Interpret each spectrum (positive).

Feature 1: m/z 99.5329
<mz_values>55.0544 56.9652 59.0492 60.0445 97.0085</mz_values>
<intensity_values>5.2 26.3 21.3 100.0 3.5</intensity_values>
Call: Not annotated. It comes off at 6.9 min.

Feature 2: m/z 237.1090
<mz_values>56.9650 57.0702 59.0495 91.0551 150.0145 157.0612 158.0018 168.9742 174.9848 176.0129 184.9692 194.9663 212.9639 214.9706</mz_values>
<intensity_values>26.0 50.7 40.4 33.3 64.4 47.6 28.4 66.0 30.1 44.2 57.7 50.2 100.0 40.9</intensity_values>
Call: Low-mass fragments fit 59.0495 C3H7O+, 57.0702 C4H9+. It comes off at 7.0 min.

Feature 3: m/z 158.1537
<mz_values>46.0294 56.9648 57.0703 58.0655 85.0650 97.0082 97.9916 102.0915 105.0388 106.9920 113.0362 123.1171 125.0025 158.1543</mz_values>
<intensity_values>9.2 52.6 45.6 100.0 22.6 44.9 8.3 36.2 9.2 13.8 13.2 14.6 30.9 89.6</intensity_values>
<ann>"CH4NO+" "" "C4H9+" "C3H8N+" "C5H9O+" "" "" "C5H12NO+" "" "" "" "C9H15+" "" "precursor"</ann>
Call: Ion formula probably C9H20NO+. A better scan would help confirm this. (p = 0.79). It comes off at 7.3 min.
Chance of each structure for C9H19NO [M+H]+: 24% 2,2,6,6-Tetramethyl-4-piperidinol, CC1(C)CC(O)CC(C)(C)N1; 76% other

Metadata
Species: Taonia atomaria
Acquired on: LCMS-qTOF
Preparation in this study: Algal surface extracted for 5 s in methanol; analysed by LC-qTOF mass spectrometry.
Run details: extract: methanol, 5 s surface dip; material: algal surface extract
Data set: Taonia atomaria EMPREINTES project
Accession: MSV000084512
